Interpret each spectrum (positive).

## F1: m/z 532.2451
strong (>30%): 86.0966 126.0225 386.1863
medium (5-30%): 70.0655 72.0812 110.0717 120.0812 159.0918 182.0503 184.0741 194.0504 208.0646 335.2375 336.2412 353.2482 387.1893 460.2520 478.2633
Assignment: Precursor loses C6H10O4 to 386.1863. Low-mass fragments fit 159.0918 C10H11N2+, 120.0812 C8H10N+, 110.0717 C5H8N3+, 86.0966 C5H12N+, 72.0812 C4H10N+, 70.0655 C4H8N+. Possible markers: 70.0655 (proline immonium). Observed at 175 s.

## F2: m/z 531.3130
strong (>30%): 86.0967 [C5H12N+] 126.0225 [C2H8NO3S+] 208.0645 [C7H14NO4S+] 335.2376 460.2524 [C26H38NO4S+] 462.2685 478.2631 [C26H40NO5S+]
medium (5-30%): 70.0655 [C4H8N+] 199.1490 [C15H19+] 227.1435 [C16H19O+] 235.1486 317.2270 336.2410 337.2537 353.2484 386.1863 461.2559 479.2666
Assignment: Best ion formula, uncertain: C26H47N2O7S+. (p = 0.67). Observed at 177 s.
Candidates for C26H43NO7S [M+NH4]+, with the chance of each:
0.14 CC(CCC(=O)NCCS(=O)(=O)O)C1CCC2C3C(=O)C(O)C4CC(O)CCC4(C)C3CCC12C (in silico)
0.86 other

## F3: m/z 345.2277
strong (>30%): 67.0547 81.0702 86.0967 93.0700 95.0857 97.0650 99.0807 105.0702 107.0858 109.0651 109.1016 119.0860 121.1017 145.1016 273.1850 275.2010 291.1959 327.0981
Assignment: Precursor loses 3 H2O to 291.1959. Low-mass fragments fit 145.1016 C11H13+, 119.0860 C9H11+, 109.1016 C8H13+, 109.0651 C7H9O+, 107.0858 C8H11+, 105.0702 C8H9+, 99.0807 C6H11O+, 97.0650 C6H9O+, 95.0857 C7H11+, 93.0700 C7H9+, 86.0967 C5H12N+, 81.0702 C6H9+, 67.0547 C5H7+. Possible markers: 86.0967 (leucine or isoleucine immonium). Observed at 178 s.

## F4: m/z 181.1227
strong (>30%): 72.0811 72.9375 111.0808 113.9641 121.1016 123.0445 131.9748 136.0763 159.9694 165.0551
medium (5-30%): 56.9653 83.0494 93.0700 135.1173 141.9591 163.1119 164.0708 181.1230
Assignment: Likely formula C11H16O2 ([M+H]+, ion C11H17O2+). Much of the strong signal is not assigned to this ion. Observed at 179 s.

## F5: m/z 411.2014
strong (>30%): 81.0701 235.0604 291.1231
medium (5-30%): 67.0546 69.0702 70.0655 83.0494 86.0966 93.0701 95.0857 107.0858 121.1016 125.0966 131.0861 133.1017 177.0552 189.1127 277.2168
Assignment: Low-mass fragments fit 133.1017 C10H13+, 131.0861 C10H11+, 125.0966 C8H13O+, 107.0858 C8H11+, 95.0857 C7H11+, 93.0701 C7H9+, 86.0966 C5H12N+, 83.0494 C5H7O+, 81.0701 C6H9+, 70.0655 C4H8N+, 69.0702 C5H9+, 67.0546 C5H7+. Possible markers: 86.0966 (leucine or isoleucine immonium), 70.0655 (proline immonium). Observed at 183 s.

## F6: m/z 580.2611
strong (>30%): 70.0656 [C4H8N+] 86.0967 [C5H12N+] 126.0225 [C2H8NO3S+] 263.1396 339.2693 [C24H35O+] 464.2836
medium (5-30%): 72.0812 [C4H10N+] 81.0702 [C6H9+] 95.0857 [C7H11+] 107.0858 [C8H11+] 120.0813 [C8H10N+] 135.1175 [C10H15+] 161.1328 [C12H17+] 208.0644 [C7H14NO4S+] 211.1489 [C16H19+] 215.1798 [C16H23+] 321.2583 [C24H33+] 465.2868
Assignment: Likely formula C26H45NO9S2 ([M+H]+, ion C26H46NO9S2+). (p = 0.95). Observed at 196 s.
Candidates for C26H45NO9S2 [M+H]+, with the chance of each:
0.10 taurodeoxycholic acid 3-sulfate, CC(CCC(=O)NCCS(=O)(=O)O)C1CCC2C3CCC4CC(OS(=O)(=O)O)CCC4(C)C3CC(O)C12C
0.90 other

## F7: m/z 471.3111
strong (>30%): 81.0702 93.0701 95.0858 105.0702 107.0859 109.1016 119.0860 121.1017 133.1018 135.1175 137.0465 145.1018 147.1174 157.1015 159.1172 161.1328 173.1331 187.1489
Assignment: Low-mass fragments fit 173.1331 C13H17+, 161.1328 C12H17+, 159.1172 C12H15+, 157.1015 C12H13+, 147.1174 C11H15+, 145.1018 C11H13+, 135.1175 C10H15+, 133.1018 C10H13+, 119.0860 C9H11+, 109.1016 C8H13+, 107.0859 C8H11+, 105.0702 C8H9+, 95.0858 C7H11+, 93.0701 C7H9+, 81.0702 C6H9+. Observed at 213 s.

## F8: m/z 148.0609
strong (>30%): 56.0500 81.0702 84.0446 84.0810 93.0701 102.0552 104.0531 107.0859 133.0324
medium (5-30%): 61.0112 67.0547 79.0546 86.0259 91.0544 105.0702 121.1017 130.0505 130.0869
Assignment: Precursor loses H2O to 130.0505, CH2O2 to 102.0552, CH2O2 + H2O to 84.0446. Low-mass fragments fit 130.0505 C5H8NO3+, 102.0552 C4H8NO2+, 84.0446 C4H6NO+, 81.0702 C6H9+, 79.0546 C6H7+, 56.0500 C3H6N+. Possible markers: 84.0446 (glutamate or glutamine fragment). Observed at 225 s.

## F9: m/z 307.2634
strong (>30%): 69.0703 [C5H9+] 81.0702 [C6H9+] 93.0701 [C7H9+] 95.0493 [C6H7O+] 95.0857 [C7H11+] 109.1016 [C8H13+] 121.1017 224.1250
medium (5-30%): 83.0858 [C6H11+] 97.1014 [C7H13+] 107.0858 [C8H11+] 123.1173 [C9H15+] 135.1174 [C10H15+] 215.1198 236.1348 242.1355 245.1401 254.1452
Assignment: Likely formula C20H34O2 ([M+H]+, ion C20H35O2+). (p = 0.85). Observed at 232 s.
Candidates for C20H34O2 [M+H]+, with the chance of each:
0.15 Plaunotol, CC(C)=CCCC(C)=CCCC(=CCCC(C)=CCO)CO
0.85 other

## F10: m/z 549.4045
strong (>30%): 399.3264 [C27H43O2+] 549.4055 [precursor]
medium (5-30%): 70.0655 [C4H8N+] 81.0701 [C6H9+] 85.0286 [C4H5O2+] 95.0858 [C7H11+] 107.0859 [C8H11+] 109.1016 [C8H13+] 119.0860 [C9H11+] 121.1016 145.1019 [C11H13+] 158.0926 [C6H12N3O2+] 159.1171 [C12H15+] 175.1195 [C6H15N4O2+] 381.3159 [C27H41O+] 400.3298 417.3370 [C27H45O3+] 445.2041
Assignment: Tentatively Arg-UDCA, CC(CCC(=O)NC(CCCNC(=N)N)C(=O)O)C1CCC2C3C(O)CC4CC(O)CCC4(C)C3CCC12C or a related isomer (C30H52N4O5, [M+H]+). A better scan would help confirm this. (p = 0.69). Observed at 233 s.

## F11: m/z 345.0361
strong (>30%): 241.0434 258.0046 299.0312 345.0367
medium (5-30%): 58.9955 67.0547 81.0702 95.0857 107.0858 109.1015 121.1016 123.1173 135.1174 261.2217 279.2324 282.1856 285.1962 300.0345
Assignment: Likely formula C16H12N2O3S2 ([M+H]+, ion C16H13N2O3S2+). Observed at 260 s.

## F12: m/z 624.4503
strong (>30%): 95.0857 [C7H11+] 107.0858 [C8H11+] 109.1016 [C8H13+] 121.1017 133.1017 [C10H13+] 147.1176 [C11H15+] 149.1328 [C11H17+] 161.1326 [C12H17+] 175.1487 [C13H19+] 177.1643 [C13H21+] 189.1645 [C14H21+] 201.1648 [C15H21+] 207.1750 [C14H23O+] 215.1799 [C16H23+] 421.3473 439.3578 440.3612 457.3685 [C30H49O3+]
Assignment: The ion is C35H62NO8+. Class: Prenol lipids. (p = 0.99). Observed at 265 s.

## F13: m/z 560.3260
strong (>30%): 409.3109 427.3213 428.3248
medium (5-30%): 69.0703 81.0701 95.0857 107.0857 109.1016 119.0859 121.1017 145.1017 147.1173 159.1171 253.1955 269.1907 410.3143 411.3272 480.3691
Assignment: Best ion formula, uncertain: C28H50NO8S+. Observed at 269 s.

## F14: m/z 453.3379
strong (>30%): 413.2669
medium (5-30%): 81.0701 [C6H9+] 93.0700 [C7H9+] 95.0857 [C7H11+] 105.0702 [C8H9+] 107.0859 [C8H11+] 109.1016 [C8H13+] 119.0860 [C9H11+] 121.1016 133.1017 [C10H13+] 135.1174 [C10H15+] 145.1017 [C11H13+] 147.1174 [C11H15+] 159.1171 [C12H15+] 161.1328 [C12H17+] 173.1331 [C13H17+] 201.1646 [C15H21+] 414.2710
Assignment: The ion is C30H45O3+. (p = 1.00). Observed at 269 s.

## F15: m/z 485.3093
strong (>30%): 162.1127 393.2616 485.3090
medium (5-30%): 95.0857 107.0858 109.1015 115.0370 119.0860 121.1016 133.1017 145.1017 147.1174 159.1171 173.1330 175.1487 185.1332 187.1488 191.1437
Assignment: Low-mass fragments fit 173.1330 C13H17+, 162.1127 C7H16NO3+, 159.1171 C12H15+, 147.1174 C11H15+, 145.1017 C11H13+, 133.1017 C10H13+, 119.0860 C9H11+, 109.1015 C8H13+, 107.0858 C8H11+, 95.0857 C7H11+. Observed at 273 s.

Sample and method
Species: Mus musculus
Instrument: Q Exactive
Sample metadata: material: feces
Title: ApoE hypoxia additional mice for 3D mouse manuscript
Keywords: bile acids, murine
